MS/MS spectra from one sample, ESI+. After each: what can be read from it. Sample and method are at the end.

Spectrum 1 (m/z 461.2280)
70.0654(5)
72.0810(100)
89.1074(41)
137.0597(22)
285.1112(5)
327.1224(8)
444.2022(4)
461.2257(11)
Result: Tentative composition C24H33N2O7+. This ion alone may not settle the call. Confidence 0.70. It comes off at 3.0 min.
Assigned peaks: m/z 70.0654 C4H8N+ | m/z 72.0810 C4H10N+ | m/z 89.1074 C4H13N2+ | m/z 137.0597 C8H9O2+ | m/z 285.1112 C17H17O4+ | m/z 327.1224 C19H19O5+ | m/z 444.2022 C24H30NO7+ (loss of NH3) | m/z 461.2257 C24H33N2O7+ precursor

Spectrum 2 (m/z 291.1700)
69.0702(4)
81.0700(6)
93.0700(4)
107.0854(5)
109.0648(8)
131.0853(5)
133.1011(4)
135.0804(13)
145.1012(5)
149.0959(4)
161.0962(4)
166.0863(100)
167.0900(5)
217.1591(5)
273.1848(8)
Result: Tentative composition C16H23N2O3+. Confidence 0.54. It comes off at 3.1 min.
Assigned peaks: m/z 69.0702 C5H9+ | m/z 81.0700 C6H9+ | m/z 93.0700 C7H9+ | m/z 107.0854 C8H11+ | m/z 109.0648 C7H9O+ | m/z 131.0853 C10H11+ | m/z 133.1011 C10H13+ | m/z 135.0804 C9H11O+ | m/z 145.1012 C11H13+ | m/z 149.0959 C10H13O+ | m/z 161.0962 C11H13O+ | m/z 166.0863 C9H12NO2+ | m/z 217.1591 C15H21O+ (loss of CH2N2O2)

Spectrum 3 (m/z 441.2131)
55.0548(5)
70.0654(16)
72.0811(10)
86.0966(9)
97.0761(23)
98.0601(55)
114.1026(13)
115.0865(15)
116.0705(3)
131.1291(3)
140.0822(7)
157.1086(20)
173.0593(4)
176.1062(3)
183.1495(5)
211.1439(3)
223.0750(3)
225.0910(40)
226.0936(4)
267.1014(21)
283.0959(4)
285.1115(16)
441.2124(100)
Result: C23H29N4O5+; most likely C23H28N4O5 as [M+H]+. No structure assigned. Confidence 0.76. It comes off at 3.1 min.
Candidates for C23H28N4O5 [M+H]+, with the chance of each: N=C(N)NCCCCNC(=O)C1c2cc(CCC(=O)O)ccc2OC1c1ccc(O)cc1 (in silico): 13% | N=C(N)NCCCCNC(=O)C1C(c2ccc(O)cc2)C(C(=O)O)C1c1ccc(O)cc1 (in silico): 3% | not listed: 84%
Assigned peaks: m/z 55.0548 C4H7+ | m/z 70.0654 C4H8N+ | m/z 72.0811 C4H10N+ | m/z 86.0966 C5H12N+ | m/z 97.0761 C5H9N2+ | m/z 98.0601 C5H8NO+ | m/z 114.1026 C5H12N3+ | m/z 115.0865 C5H11N2O+ | m/z 116.0705 C5H10NO2+ | m/z 131.1291 C5H15N4+ | m/z 140.0822 C6H10N3O+ | m/z 157.1086 C6H13N4O+ | m/z 173.0593 C11H9O2+ | m/z 176.1062 C11H14NO+ | m/z 183.1495 C10H19N2O+ | m/z 211.1439 C11H19N2O2+ | m/z 223.0750 C15H11O2+ | m/z 225.0910 C15H13O2+ | m/z 267.1014 C17H15O3+ | m/z 283.0959 C17H15O4+ | m/z 285.1115 C17H17O4+ | m/z 441.2124 C23H29N4O5+ precursor

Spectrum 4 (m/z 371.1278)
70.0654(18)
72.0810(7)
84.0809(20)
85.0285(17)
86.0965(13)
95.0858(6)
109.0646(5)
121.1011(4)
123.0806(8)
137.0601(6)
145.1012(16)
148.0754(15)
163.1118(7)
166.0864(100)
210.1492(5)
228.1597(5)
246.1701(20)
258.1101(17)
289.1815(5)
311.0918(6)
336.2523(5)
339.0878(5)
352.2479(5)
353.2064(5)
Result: Fragments with one fitting formula: 166.0864 C9H12NO2+, 163.1118 C11H15O+, 145.1012 C11H13+, 137.0601 C8H9O2+, 123.0806 C8H11O+, 109.0646 C7H9O+, 95.0858 C7H11+, 86.0965 C5H12N+, 85.0285 C4H5O2+, 84.0809 C5H10N+, 72.0810 C4H10N+, 70.0654 C4H8N+. Formula: undetermined. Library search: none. It comes off at 3.1 min.

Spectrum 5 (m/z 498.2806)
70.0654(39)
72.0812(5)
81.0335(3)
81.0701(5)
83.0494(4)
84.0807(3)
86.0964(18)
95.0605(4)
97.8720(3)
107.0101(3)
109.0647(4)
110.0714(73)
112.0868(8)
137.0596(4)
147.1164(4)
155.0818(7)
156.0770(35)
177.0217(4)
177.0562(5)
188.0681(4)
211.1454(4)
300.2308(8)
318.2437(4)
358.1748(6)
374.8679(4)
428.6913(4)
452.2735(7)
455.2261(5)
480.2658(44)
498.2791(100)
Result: Fragments with one fitting formula: 156.0770 C6H10N3O2+, 155.0818 C7H11N2O2+, 147.1164 C11H15+, 112.0868 C5H10N3+, 110.0714 C5H8N3+, 95.0605 C5H7N2+, 86.0964 C5H12N+, 83.0494 C5H7O+, 81.0701 C6H9+, 72.0812 C4H10N+, 70.0654 C4H8N+. Formula: undetermined. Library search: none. It comes off at 3.1 min.

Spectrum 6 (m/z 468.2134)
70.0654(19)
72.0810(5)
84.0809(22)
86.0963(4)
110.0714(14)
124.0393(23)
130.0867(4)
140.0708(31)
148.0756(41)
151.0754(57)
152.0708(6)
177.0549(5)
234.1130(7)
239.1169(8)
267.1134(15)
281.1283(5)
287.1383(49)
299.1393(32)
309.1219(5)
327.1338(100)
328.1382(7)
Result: Fragments with one fitting formula: 152.0708 C8H10NO2+, 151.0754 C9H11O2+, 140.0708 C7H10NO2+, 124.0393 C6H6NO2+, 110.0714 C5H8N3+, 84.0809 C5H10N+, 72.0810 C4H10N+, 70.0654 C4H8N+. Formula: undetermined. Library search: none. It comes off at 3.1 min.

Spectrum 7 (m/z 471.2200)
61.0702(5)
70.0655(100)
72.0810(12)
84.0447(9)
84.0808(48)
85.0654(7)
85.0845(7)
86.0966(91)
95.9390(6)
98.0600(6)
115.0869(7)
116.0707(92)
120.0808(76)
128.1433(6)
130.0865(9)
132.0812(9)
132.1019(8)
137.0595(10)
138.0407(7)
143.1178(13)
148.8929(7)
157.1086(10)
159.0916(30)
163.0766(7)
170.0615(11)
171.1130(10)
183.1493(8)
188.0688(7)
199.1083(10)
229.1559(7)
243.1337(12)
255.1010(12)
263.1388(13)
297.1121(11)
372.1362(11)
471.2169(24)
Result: Fragments with one fitting formula: 171.1130 C8H15N2O2+, 159.0916 C10H11N2+, 157.1086 C6H13N4O+, 143.1178 C7H15N2O+, 132.1019 C6H14NO2+, 132.0812 C9H10N+, 130.0865 C6H12NO2+, 128.1433 C8H18N+, 120.0808 C8H10N+, 116.0707 C5H10NO2+, 115.0869 C5H11N2O+, 98.0600 C5H8NO+, 86.0966 C5H12N+, 84.0808 C5H10N+, 84.0447 C4H6NO+, 72.0810 C4H10N+, 70.0655 C4H8N+. Formula: undetermined. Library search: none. It comes off at 3.1 min.

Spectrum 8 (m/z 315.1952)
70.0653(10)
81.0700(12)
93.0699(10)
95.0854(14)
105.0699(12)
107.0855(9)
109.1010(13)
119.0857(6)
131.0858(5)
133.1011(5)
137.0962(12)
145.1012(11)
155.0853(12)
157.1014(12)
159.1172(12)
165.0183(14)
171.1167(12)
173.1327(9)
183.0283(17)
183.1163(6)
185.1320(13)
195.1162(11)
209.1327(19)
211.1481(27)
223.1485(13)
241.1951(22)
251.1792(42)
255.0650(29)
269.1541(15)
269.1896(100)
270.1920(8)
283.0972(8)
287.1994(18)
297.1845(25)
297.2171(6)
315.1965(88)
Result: Neutral losses: H2O to 297.1845, CH2O2 to 269.1896, CH2O2 + H2O to 251.1792, C2H2O3 to 241.1951. Fragments with one fitting formula: 173.1327 C13H17+, 171.1167 C13H15+, 159.1172 C12H15+, 157.1014 C12H13+, 155.0853 C12H11+, 145.1012 C11H13+, 137.0962 C9H13O+, 133.1011 C10H13+, 131.0858 C10H11+, 119.0857 C9H11+, 109.1010 C8H13+, 107.0855 C8H11+, 105.0699 C8H9+, 95.0854 C7H11+, 93.0699 C7H9+, 81.0700 C6H9+, 70.0653 C4H8N+. Formula: undetermined. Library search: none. It comes off at 3.2 min.

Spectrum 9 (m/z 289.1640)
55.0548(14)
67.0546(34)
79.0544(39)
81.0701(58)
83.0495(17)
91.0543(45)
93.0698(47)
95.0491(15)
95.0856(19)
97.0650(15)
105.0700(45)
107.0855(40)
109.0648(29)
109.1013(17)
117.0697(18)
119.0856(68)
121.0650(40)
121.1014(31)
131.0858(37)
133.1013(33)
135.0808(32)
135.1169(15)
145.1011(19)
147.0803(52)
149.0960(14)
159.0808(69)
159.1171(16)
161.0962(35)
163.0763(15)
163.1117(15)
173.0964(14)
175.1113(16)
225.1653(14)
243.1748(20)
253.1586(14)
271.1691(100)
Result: Tentative composition C14H25O6+. This ion alone may not settle the call. Confidence 0.68. It comes off at 3.3 min.
Assigned peaks: m/z 55.0548 C4H7+ | m/z 67.0546 C5H7+ | m/z 79.0544 C6H7+ | m/z 81.0701 C6H9+ | m/z 83.0495 C5H7O+ | m/z 91.0543 C7H7+ | m/z 93.0698 C7H9+ | m/z 95.0491 C6H7O+ | m/z 95.0856 C7H11+ | m/z 97.0650 C6H9O+ | m/z 105.0700 C8H9+ | m/z 107.0855 C8H11+ | m/z 109.0648 C7H9O+ | m/z 109.1013 C8H13+ | m/z 117.0697 C9H9+ | m/z 119.0856 C9H11+ | m/z 121.0650 C8H9O+ | m/z 121.1014 C9H13+ | m/z 131.0858 C10H11+ | m/z 133.1013 C10H13+ | m/z 135.0808 C9H11O+ | m/z 135.1169 C10H15+ | m/z 145.1011 C11H13+ | m/z 147.0803 C10H11O+ | m/z 149.0960 C10H13O+ | m/z 159.0808 C11H11O+ | m/z 159.1171 C12H15+ | m/z 161.0962 C11H13O+ | m/z 163.1117 C11H15O+ | m/z 173.0964 C12H13O+ | m/z 175.1113 C12H15O+

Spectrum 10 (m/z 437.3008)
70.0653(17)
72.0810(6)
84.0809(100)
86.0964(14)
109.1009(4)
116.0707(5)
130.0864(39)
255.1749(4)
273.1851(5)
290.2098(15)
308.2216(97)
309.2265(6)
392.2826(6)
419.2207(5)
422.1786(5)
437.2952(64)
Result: Tentative formulas, best first: C24H41N2O5+ (72% of fragment height). Assuming C24H41N2O5+: fragment formulas: 308.2216 C18H30NO3+, 273.1851 C18H25O2+, 130.0864 C6H12NO2+, 116.0707 C5H10NO2+, 109.1009 C8H13+, 86.0964 C5H12N+, 84.0809 C5H10N+, 72.0810 C4H10N+, 70.0653 C4H8N+. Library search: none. It comes off at 3.3 min.

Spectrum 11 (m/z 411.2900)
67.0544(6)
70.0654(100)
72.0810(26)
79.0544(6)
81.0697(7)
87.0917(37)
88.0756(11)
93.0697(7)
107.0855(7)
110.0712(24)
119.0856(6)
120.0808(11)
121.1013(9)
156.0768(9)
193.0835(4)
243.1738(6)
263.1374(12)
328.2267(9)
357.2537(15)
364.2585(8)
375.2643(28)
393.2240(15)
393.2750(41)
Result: Fragments with one fitting formula: 156.0768 C6H10N3O2+, 121.1013 C9H13+, 120.0808 C8H10N+, 119.0856 C9H11+, 110.0712 C5H8N3+, 107.0855 C8H11+, 93.0697 C7H9+, 88.0756 C4H10NO+, 87.0917 C4H11N2+, 81.0697 C6H9+, 79.0544 C6H7+, 72.0810 C4H10N+, 70.0654 C4H8N+, 67.0544 C5H7+. Formula: undetermined. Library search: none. It comes off at 3.3 min.

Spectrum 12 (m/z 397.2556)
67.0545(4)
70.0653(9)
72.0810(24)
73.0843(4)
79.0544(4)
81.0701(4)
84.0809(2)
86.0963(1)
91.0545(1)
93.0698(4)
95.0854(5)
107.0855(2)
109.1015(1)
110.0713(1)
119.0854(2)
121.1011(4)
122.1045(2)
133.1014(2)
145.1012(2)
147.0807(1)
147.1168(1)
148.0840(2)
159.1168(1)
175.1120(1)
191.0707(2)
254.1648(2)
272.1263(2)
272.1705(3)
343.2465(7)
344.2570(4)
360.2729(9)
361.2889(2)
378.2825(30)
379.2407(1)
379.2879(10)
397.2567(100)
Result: Fragments with one fitting formula: 145.1012 C11H13+, 133.1014 C10H13+, 121.1011 C9H13+, 119.0854 C9H11+, 107.0855 C8H11+, 95.0854 C7H11+, 93.0698 C7H9+, 84.0809 C5H10N+, 81.0701 C6H9+, 79.0544 C6H7+, 72.0810 C4H10N+, 70.0653 C4H8N+, 67.0545 C5H7+. Formula: undetermined. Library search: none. It comes off at 3.3 min.

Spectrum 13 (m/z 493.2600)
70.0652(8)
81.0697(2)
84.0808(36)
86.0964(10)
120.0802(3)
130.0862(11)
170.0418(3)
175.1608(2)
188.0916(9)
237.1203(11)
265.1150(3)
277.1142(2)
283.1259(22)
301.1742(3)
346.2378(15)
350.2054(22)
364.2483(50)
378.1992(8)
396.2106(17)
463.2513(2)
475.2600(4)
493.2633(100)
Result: Fragments with one fitting formula: 130.0862 C6H12NO2+, 120.0802 C8H10N+, 86.0964 C5H12N+, 84.0808 C5H10N+, 70.0652 C4H8N+. Formula: undetermined. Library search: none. It comes off at 3.4 min.

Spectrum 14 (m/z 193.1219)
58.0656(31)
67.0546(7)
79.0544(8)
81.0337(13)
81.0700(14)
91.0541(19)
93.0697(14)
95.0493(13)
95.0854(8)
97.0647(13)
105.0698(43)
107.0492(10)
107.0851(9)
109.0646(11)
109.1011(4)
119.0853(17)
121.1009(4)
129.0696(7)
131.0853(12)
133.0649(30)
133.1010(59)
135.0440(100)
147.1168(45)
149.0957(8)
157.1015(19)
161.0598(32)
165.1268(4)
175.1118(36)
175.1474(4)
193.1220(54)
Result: Tentatively Jasmonic acid, CCC=CCC1C(=O)CCC1CC(=O)O or a related isomer (C12H18O3, [M+H-H2O]+). Confidence 0.64. It comes off at 3.4 min.
Candidates for C12H18O3 [M+H-H2O]+, with the chance of each: Jasmonic acid, CCC=CCC1C(=O)CCC1CC(=O)O: 14% | not listed: 86%
Assigned peaks: m/z 67.0546 C5H7+ | m/z 79.0544 C6H7+ | m/z 81.0337 C5H5O+ | m/z 81.0700 C6H9+ | m/z 91.0541 C7H7+ | m/z 93.0697 C7H9+ | m/z 95.0493 C6H7O+ (loss of C6H10O) | m/z 95.0854 C7H11+ (loss of C5H6O2) | m/z 97.0647 C6H9O+ (loss of C6H8O) | m/z 105.0698 C8H9+ (loss of C4H8O2) | m/z 107.0492 C7H7O+ (loss of C5H10O) | m/z 107.0851 C8H11+ (loss of C4H6O2) | m/z 109.0646 C7H9O+ (loss of C5H8O) | m/z 109.1011 C8H13+ (loss of C4H4O2) | m/z 119.0853 C9H11+ (loss of C3H6O2) | m/z 121.1009 C9H13+ (loss of C3H4O2) | m/z 129.0696 C10H9+ (loss of C2H8O2) | m/z 131.0853 C10H11+ (loss of C2H6O2) | m/z 133.0649 C9H9O+ (loss of C3H8O) | m/z 133.1010 C10H13+ (loss of C2H4O2) | m/z 135.0440 C8H7O2+ (loss of C4H10) | m/z 147.1168 C11H15+ (loss of CH2O2) | m/z 149.0957 C10H13O+ (loss of C2H4O) | m/z 157.1015 C12H13+ (loss of 2 H2O) | m/z 165.1268 C11H17O+ (loss of CO) | m/z 175.1118 C12H15O+ (loss of H2O) | m/z 193.1220 C12H17O2+ precursor

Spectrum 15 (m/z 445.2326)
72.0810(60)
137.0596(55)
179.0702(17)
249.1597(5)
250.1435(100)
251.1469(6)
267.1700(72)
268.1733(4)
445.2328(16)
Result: [M+H]+ of C24H32N2O6; best candidate, uncertain: JBIR-94, COc1cc(CCC(=O)NCCCCNC(=O)CCc2ccc(O)c(OC)c2)ccc1O. Confidence 0.70. It comes off at 3.4 min.
Candidates for C24H32N2O6 [M+H]+, with the chance of each: JBIR-94, COc1cc(CCC(=O)NCCCCNC(=O)CCc2ccc(O)c(OC)c2)ccc1O: 70% | not listed: 30%
Assigned peaks: m/z 72.0810 C4H10N+ | m/z 137.0596 C8H9O2+ | m/z 179.0702 C10H11O3+ | m/z 249.1597 C14H21N2O2+ | m/z 250.1435 C14H20NO3+ | m/z 267.1700 C14H23N2O3+ | m/z 445.2328 C24H33N2O6+ precursor

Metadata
Sample origin: Homo sapiens
Acquired on: Q Exactive
Preparation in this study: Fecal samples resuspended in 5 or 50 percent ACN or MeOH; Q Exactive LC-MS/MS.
Run details: extract: 5% methanol; material: feces
Title: Fecal characterization test dataset
Keywords: feces
Accession: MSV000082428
